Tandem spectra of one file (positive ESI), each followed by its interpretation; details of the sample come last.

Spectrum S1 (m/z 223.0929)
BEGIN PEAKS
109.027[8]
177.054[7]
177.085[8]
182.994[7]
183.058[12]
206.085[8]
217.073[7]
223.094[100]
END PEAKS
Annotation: Tentative composition C10H16NaO4+. A better scan would help confirm this. Retention 2.0 min.

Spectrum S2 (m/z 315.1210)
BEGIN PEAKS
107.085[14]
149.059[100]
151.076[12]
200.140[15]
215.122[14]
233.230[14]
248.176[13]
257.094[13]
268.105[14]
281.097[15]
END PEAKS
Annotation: Likely Diethylene glycol dibenzoate, O=C(OCCOCCOC(=O)c1ccccc1)c1ccccc1 (C18H18O5, [M+H]+). A better scan would help confirm this. Retention 1.8 min.
Chance of each structure for C18H18O5 [M+H]+: 78% Diethylene glycol dibenzoate, O=C(OCCOCCOC(=O)c1ccccc1)c1ccccc1; 22% other
Assigned peaks: 107.085 C8H11+; 149.059 C9H9O2+ (piece *CCOC(=O)c1ccccc1); 151.076 C9H11O2+ (piece *CCOC(=O)c1ccccc1)

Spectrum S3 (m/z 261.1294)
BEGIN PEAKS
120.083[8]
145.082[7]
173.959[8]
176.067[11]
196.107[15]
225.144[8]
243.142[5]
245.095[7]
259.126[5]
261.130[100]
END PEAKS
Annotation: Tentative composition C10H22NaO6+. This ion alone may not settle the call. Retention 1.7 min.

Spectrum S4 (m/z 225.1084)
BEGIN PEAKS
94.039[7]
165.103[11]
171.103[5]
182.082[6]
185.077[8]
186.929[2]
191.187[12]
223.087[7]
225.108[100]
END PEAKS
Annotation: Tentative composition C10H18NaO4+. A better scan would help confirm this. Retention 1.9 min.

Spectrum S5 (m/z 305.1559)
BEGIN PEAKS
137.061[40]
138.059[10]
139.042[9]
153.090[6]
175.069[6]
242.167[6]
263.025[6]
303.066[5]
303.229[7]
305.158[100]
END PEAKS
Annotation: Ion formula C12H26NaO7+; adduct and structure open. This ion alone may not settle the call. Retention 2.0 min.

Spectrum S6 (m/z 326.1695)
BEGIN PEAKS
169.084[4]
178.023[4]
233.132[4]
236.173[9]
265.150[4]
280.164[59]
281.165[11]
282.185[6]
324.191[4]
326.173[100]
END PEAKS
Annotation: C15H24N3O5+; most likely C15H23N3O5 as [M+H]+. No structure assigned. Likely class: Carboxylic acids and derivatives. A better scan would help confirm this. Retention 2.0 min.
Chance of each structure for C15H23N3O5 [M+H]+: 14% O=C(O)CCCCCCCC(=O)NC(Cc1cnc[nH]1)C(=O)O (in silico); 86% other
Assigned peaks: 178.023 C7H4N3O3+; 280.164 C14H22N3O3+ (CH2O2 lost); 326.173 precursor

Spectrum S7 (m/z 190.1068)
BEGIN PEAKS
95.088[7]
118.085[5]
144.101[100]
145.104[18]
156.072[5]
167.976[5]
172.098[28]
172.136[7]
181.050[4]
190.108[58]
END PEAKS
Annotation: Ion formula C8H16NO4+; adduct and structure open. Likely class: Carboxylic acids and derivatives. A better scan would help confirm this. Retention 2.0 min.
Assigned peaks: 144.101 C7H14NO2+ (CH2O2 lost); 190.108 precursor

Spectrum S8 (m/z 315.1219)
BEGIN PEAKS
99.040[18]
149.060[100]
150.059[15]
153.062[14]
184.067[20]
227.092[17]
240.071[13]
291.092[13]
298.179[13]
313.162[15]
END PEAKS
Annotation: Tentatively Diethylene glycol dibenzoate, O=C(OCCOCCOC(=O)c1ccccc1)c1ccccc1 (C18H18O5, [M+H]+). Some main peaks are unassigned, so the spectrum may be mixed. Retention 1.7 min.

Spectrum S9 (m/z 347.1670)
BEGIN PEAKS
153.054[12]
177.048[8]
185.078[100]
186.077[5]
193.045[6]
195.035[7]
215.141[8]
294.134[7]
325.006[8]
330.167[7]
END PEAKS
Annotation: Tentative composition C14H28NaO8+. A better scan would help confirm this. Retention 1.7 min.
Assigned peaks: 153.054 C8H9O3+; 185.078 C7H14NaO4+

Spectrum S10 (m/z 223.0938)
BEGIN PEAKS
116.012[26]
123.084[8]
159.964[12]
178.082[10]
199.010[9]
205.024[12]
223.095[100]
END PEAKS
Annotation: Tentative composition C10H16NaO4+. A better scan would help confirm this. Retention 1.6 min.

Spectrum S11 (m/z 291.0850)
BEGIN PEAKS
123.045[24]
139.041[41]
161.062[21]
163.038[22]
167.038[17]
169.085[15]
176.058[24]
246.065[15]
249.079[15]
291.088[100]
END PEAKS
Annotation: C15H15O6+; most likely C15H14O6 as [M+H]+. No structure assigned. Retention 1.8 min.

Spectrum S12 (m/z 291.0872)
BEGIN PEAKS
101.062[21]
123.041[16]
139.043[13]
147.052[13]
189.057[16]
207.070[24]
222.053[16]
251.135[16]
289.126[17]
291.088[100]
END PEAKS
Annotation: Ion formula C15H15O6+; adduct and structure open. A better scan would help confirm this. Some main peaks are unassigned, so the spectrum may be mixed. Retention 1.7 min.

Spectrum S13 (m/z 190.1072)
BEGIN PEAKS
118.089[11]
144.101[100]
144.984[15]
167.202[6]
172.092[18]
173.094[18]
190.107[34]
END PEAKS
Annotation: Ion formula C8H16NO4+; adduct and structure open. Likely class: Carboxylic acids and derivatives. A better scan would help confirm this. Retention 1.9 min.
Assigned peaks: 144.101 C7H14NO2+ (CH2O2 lost); 190.107 precursor

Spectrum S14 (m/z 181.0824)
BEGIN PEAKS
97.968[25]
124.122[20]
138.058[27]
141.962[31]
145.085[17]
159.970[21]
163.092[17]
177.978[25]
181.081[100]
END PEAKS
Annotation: Likely inorganic or metal-containing ion. A better scan would help confirm this. Retention 1.6 min.

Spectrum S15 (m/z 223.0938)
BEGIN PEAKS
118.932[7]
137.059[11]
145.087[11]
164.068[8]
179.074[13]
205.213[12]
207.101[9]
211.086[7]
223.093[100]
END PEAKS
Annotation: Tentative composition C10H16NaO4+. A better scan would help confirm this. Retention 1.9 min.

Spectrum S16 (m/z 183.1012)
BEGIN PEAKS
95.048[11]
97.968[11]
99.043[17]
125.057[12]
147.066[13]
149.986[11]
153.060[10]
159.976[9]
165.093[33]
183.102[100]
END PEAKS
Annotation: Tentative composition C10H15O3+. Retention 2.0 min.

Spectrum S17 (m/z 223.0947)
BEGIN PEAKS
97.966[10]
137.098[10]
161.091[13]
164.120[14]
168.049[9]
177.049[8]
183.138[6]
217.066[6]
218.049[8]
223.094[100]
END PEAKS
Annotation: Tentative composition C10H16NaO4+. A better scan would help confirm this. Retention 1.9 min.

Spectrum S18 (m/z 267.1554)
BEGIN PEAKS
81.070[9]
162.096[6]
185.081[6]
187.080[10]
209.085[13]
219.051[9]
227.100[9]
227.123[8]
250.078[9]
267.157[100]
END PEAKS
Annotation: Tentative composition C13H24NaO4+. A better scan would help confirm this. Retention 1.8 min.

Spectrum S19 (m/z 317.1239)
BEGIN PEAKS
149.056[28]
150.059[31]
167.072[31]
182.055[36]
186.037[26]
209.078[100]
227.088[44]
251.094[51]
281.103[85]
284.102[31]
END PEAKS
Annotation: Tentative composition C14H21O8+. A better scan would help confirm this. Some main peaks are unassigned, so the spectrum may be mixed. Retention 2.0 min.

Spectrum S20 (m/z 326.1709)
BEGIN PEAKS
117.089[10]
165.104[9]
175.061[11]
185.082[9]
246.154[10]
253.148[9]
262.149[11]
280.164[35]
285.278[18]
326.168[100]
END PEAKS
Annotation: Tentative composition C15H24N3O5+. A better scan would help confirm this. Retention 1.9 min.

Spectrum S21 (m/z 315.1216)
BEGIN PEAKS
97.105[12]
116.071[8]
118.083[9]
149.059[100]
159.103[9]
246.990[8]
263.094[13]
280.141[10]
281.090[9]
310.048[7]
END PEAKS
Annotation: Tentative composition C18H19O5+. Retention 1.7 min.
Assigned peaks: 149.059 C9H9O2+

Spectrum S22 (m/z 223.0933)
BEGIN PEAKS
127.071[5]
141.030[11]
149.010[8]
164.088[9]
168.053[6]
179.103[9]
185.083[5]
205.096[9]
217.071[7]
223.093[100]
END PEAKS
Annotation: Tentative composition C10H16NaO4+. A better scan would help confirm this. Retention 1.8 min.

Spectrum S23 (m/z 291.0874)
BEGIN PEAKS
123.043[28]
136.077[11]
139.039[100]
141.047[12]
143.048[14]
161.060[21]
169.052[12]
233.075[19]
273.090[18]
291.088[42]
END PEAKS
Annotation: C15H15O6+; most likely C15H14O6 as [M+H]+. No structure assigned. Retention 1.8 min.
Assigned peaks: 123.043 C7H7O2+; 139.039 C7H7O3+; 143.048 C10H7O+; 161.060 C10H9O2+; 291.088 precursor

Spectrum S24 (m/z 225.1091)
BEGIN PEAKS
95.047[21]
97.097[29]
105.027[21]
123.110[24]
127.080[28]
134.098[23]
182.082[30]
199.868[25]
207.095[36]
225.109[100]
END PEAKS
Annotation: Tentative composition C10H18NaO4+. A better scan would help confirm this. Some main peaks are unassigned, so the spectrum may be mixed. Retention 1.6 min.

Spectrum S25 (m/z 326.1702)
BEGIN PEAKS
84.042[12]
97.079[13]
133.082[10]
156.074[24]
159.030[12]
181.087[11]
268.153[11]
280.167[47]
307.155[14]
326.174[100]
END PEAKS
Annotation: Formula: undetermined. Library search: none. Retention 1.9 min.

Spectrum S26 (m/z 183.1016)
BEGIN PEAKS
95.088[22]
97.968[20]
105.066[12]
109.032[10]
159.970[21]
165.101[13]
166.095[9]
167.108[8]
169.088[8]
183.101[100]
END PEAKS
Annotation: Ion formula C10H15O3+; adduct and structure open. A better scan would help confirm this. Retention 1.9 min.

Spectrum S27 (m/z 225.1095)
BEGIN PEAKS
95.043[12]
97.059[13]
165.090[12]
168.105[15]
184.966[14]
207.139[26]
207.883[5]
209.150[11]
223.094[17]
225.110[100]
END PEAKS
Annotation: Tentative composition C10H18NaO4+. A better scan would help confirm this. Retention 1.9 min.

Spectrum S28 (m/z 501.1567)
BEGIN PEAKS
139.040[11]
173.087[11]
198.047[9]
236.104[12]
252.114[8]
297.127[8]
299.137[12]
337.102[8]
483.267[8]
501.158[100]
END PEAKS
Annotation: Tentative composition C20H30NaO13+. A better scan would help confirm this. Retention 2.0 min.

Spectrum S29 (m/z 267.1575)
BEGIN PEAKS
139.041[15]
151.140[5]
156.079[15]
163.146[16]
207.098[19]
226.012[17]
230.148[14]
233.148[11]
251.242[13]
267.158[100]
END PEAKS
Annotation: Tentative composition C15H23O4+. A better scan would help confirm this. Retention 1.6 min.

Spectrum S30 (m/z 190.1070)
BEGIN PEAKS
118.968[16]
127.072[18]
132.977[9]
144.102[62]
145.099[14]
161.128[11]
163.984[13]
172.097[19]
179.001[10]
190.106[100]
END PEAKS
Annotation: Ion formula C8H16NO4+; adduct and structure open. Retention 1.9 min.

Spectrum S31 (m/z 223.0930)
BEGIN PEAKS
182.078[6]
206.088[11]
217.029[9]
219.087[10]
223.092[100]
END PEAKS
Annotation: Ion formula C10H16NaO4+; adduct and structure open. A better scan would help confirm this. Retention 2.0 min.

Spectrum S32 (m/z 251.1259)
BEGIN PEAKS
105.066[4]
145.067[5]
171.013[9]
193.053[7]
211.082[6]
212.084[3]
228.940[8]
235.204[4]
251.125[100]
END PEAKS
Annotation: Tentative composition C12H20NaO4+. A better scan would help confirm this. Retention 2.0 min.

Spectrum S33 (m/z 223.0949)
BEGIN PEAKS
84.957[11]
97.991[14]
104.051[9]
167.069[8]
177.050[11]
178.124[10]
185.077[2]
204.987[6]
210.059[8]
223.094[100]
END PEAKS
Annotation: Tentative composition C10H16NaO4+. A better scan would help confirm this. Retention 1.8 min.

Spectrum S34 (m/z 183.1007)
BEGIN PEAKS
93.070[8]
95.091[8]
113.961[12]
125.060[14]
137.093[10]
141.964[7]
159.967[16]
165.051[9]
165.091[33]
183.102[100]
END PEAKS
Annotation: C10H15O3+; most likely C10H14O3 as [M+H]+. No structure assigned. Retention 2.0 min.

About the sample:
Organism or sample type: Homo sapiens
MS platform: maXis
Preparation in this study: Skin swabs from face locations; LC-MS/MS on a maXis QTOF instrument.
Material: facial skin swab
Time: day 1, 8 hours after first use
Treatment: Colgate facial cleanser
Study: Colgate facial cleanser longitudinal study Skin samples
Keywords: Facial cleanser, skin, temporal
